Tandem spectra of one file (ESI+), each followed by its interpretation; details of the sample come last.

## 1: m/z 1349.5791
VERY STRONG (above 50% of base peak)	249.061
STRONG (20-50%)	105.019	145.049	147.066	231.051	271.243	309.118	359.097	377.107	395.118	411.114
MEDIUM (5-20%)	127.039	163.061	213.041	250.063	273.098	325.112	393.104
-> Low-mass fragments fit 147.066 C7H7N4+, 127.039 C6H7O3+, 105.019 C3H5O4+. No confident formula. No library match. RT 4.8 min.

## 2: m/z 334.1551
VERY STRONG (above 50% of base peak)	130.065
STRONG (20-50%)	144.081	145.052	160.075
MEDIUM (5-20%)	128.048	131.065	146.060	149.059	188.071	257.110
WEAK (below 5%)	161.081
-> Tentatively O=C(O)C(Cc1c[nH]c2ccccc12)NCc1c[nH]c2ccccc12 (C20H19N3O2, [M+H]+). Likely class: Indoles and derivatives. RT 4.3 min.
Annotated peaks: m/z 130.065 C9H8N+; m/z 144.081 C10H10N+; m/z 145.052 C9H7NO+•; m/z 146.060 C9H8NO+; m/z 149.059 C9H9O2+; m/z 160.075 C10H10NO+; m/z 188.071 C11H10NO2+
Structure candidates for C20H19N3O2 [M+H]+, most likely first: O=C(O)C(Cc1c[nH]c2ccccc12)NCc1c[nH]c2ccccc12: 0.63; something else: 0.37

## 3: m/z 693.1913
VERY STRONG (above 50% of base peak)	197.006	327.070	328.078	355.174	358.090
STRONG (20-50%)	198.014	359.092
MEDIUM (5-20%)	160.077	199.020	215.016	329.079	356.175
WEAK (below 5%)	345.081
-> Ion formula probably C32H34N2NaO14+. RT 4.3 min.
Annotated peaks: m/z 197.006 C6H6NaO6+; m/z 215.016 C6H8NaO7+; m/z 327.070 C14H15O9+; m/z 328.078 C15H15NNaO6+; m/z 345.081 C14H17O10+

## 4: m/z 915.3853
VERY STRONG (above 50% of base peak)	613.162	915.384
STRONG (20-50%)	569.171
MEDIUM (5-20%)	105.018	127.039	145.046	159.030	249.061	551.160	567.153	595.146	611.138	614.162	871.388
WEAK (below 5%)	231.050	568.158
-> Low-mass fragments fit 127.039 C6H7O3+, 105.018 C3H5O4+. No confident formula. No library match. RT 5.5 min.

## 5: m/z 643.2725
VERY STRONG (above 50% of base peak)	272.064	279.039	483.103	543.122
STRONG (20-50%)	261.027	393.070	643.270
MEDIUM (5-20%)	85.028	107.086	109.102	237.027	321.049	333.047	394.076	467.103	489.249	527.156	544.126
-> Low-mass fragments fit 107.086 C8H11+, 85.028 C4H5O2+. No confident formula. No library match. RT 4.9 min.

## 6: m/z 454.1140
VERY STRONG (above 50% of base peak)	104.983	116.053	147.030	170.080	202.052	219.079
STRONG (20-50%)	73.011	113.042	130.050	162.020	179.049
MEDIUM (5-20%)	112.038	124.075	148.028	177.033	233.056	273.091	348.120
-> Low-mass fragments fit 130.050 C5H8NO3+, 112.038 C5H6NO2+. No confident formula. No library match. RT 4.4 min.

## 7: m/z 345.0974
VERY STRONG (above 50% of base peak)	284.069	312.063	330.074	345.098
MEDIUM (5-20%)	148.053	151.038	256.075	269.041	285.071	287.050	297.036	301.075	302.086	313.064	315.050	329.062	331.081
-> Ion formula probably C18H17O7+. This spectrum alone may not be enough to confirm it. RT 5.5 min.
Annotated peaks: m/z 151.038 C8H7O3+; m/z 312.063 C17H12O6+•; m/z 315.050 C16H11O7+ loss of C2H6; m/z 330.074 C17H14O7+•; m/z 331.081 C17H15O7+ loss of CH2; m/z 345.098 C18H17O7+ (precursor)

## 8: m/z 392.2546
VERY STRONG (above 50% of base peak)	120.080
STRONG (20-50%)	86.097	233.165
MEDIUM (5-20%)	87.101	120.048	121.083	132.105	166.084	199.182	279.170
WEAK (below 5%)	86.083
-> Tentatively Phe-Leu-Ile, CCC(C)C(NC(=O)C(CC(C)C)NC(=O)C(N)Cc1ccccc1)C(=O)O or a related isomer (C21H33N3O4, [M+H]+). Likely class: Polypeptides. RT 4.2 min.
Annotated peaks: m/z 86.097 C5H12N+; m/z 120.080 C8H10N+; m/z 233.165 C14H21N2O+; m/z 279.170 C15H23N2O3+

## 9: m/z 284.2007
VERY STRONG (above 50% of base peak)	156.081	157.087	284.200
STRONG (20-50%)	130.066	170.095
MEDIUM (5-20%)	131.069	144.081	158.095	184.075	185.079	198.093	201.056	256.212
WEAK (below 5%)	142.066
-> Ion formula probably C19H26NO+. This spectrum alone may not be enough to confirm it. RT 7.0 min.
Annotated peaks: m/z 144.081 C10H10N+; m/z 156.081 C11H10N+; m/z 157.087 C11H11N+•; m/z 158.095 C11H12N+; m/z 170.095 C12H12N+; m/z 184.075 C12H10NO+; m/z 284.200 C19H26NO+ (precursor)

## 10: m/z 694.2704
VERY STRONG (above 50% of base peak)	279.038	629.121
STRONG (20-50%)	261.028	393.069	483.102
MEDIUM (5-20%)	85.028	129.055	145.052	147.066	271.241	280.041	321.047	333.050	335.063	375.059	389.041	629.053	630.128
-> Low-mass fragments fit 129.055 C6H9O3+, 85.028 C4H5O2+. No confident formula. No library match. RT 4.8 min.

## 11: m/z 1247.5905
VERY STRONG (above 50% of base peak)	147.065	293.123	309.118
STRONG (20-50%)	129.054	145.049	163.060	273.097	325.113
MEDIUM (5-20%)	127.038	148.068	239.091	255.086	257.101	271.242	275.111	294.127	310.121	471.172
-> Tentatively C=CC(C)(CCC=C(C)CCC=C(C)CCC=C(C)COC1OC(COC2OC(C)C(O)C(O)C2O)C(OC2OC(C)C(OC3OC(CO)C(O)C(O)C3O)C(O)C2O)C(O)C1O)OC1OC(CO)C(O)C(O)C1OC1OC(CO)C(O)C(O)C1O or a related isomer (C56H94O30, [M+H]+). Likely class: Prenol lipids. RT 4.9 min.
Annotated peaks: m/z 127.038 C6H7O3+; m/z 129.054 C6H9O3+; m/z 145.049 C6H9O4+; m/z 147.065 C6H11O4+; m/z 163.060 C6H11O5+; m/z 239.091 C12H15O5+; m/z 255.086 C12H15O6+; m/z 257.101 C12H17O6+; m/z 271.242 C20H31+; m/z 273.097 C12H17O7+; m/z 275.111 C12H19O7+; m/z 293.123 C12H21O8+; m/z 309.118 C12H21O9+; m/z 325.113 C12H21O10+
Structure candidates for C56H94O30 [M+H]+, most likely first: C=CC(C)(CCC=C(C)CCC=C(C)CCC=C(C)COC1OC(COC2OC(C)C(O)C(O)C2O)C(O)C(OC2OC(C)C(O)C(O)C2O)C1OC1OC(CO)C(O)C(O)C1O)OC1OC(CO)C(O)C(O)C1OC1OC(CO)C(O)C(O)C1O: 0.30; C=CC(C)(CCC=C(C)CCC=C(C)CCC=C(C)COC1OC(COC2OC(C)C(O)C(O)C2O)C(OC2OC(C)C(OC3OC(CO)C(O)C(O)C3O)C(O)C2O)C(O)C1O)OC1OC(CO)C(O)C(O)C1OC1OC(CO)C(O)C(O)C1O: 0.23; C=CC(C)(CCC=C(C)CCC=C(C)CCC=C(C)COC1OC(COC2OC(C)C(O)C(O)C2O)C(OC2OC(C)C(O)C(O)C2O)C(O)C1O)OC1OC(CO)C(OC2OC(CO)C(O)C(O)C2O)C(O)C1OC1OC(CO)C(O)C(O)C1O: 0.06; something else: 0.41

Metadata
Source given for the study: food fermentation metagenome
Instrument: maXis
Preparation in this study: Standard ethanol extraction; C18 reversed-phase UHPLC, Bruker maXis Impact, positive polarity data-dependent LC-MS/MS.
Food description: spicy pickled vegetables, jicama
Extract: ethanol
Material: Vegetables_pickled
Method: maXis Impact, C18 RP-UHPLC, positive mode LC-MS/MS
Project: GFOP - Food - Plate4 fermented
